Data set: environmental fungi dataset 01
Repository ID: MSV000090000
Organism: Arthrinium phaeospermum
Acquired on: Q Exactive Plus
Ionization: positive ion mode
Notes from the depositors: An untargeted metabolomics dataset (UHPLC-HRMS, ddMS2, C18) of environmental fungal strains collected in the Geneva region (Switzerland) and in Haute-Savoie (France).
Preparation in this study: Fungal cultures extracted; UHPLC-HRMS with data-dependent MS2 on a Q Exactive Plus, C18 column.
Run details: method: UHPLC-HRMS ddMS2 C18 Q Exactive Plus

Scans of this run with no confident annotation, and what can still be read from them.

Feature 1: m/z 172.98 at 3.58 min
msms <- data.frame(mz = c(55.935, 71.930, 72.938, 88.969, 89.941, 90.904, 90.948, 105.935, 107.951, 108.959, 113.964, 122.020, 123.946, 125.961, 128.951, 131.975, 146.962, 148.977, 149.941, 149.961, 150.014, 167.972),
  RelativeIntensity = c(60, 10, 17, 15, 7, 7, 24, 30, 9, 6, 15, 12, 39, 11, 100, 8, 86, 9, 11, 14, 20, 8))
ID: Likely inorganic or metal-containing ion. Estimated probability 0.80.

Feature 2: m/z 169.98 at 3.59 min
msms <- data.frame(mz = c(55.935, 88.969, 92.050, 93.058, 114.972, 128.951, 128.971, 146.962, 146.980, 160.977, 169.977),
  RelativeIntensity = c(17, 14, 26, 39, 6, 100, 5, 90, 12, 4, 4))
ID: Likely inorganic or metal-containing ion. Estimated probability 0.80.

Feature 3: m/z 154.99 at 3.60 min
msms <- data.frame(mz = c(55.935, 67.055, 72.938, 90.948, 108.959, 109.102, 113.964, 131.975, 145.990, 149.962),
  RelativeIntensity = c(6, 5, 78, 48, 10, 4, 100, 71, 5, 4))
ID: Likely inorganic or metal-containing ion. Estimated probability 0.80.

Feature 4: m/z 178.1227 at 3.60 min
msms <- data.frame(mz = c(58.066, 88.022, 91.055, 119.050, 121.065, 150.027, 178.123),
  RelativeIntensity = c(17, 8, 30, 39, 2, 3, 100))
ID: Small ions: 121.065 C8H9O+.

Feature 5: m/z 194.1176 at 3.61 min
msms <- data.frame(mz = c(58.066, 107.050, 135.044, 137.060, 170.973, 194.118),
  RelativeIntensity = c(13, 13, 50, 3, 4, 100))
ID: Small ions: 107.050 C7H7O+.

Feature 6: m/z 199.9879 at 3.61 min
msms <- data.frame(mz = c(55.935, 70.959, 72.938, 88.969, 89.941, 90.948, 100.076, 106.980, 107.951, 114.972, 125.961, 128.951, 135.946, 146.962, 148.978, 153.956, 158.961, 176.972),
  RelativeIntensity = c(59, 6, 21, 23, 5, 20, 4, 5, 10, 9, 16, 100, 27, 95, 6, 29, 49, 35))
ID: Likely inorganic or metal-containing ion. Estimated probability 0.80.

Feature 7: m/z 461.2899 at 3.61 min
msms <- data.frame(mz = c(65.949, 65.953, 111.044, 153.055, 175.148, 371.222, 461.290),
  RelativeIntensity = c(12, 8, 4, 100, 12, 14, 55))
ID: Small ions: 153.055 C8H9O3+.

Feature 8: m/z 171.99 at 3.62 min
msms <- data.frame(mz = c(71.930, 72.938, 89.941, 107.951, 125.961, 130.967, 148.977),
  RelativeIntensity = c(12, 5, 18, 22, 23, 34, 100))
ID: Likely inorganic or metal-containing ion. Estimated probability 0.80.
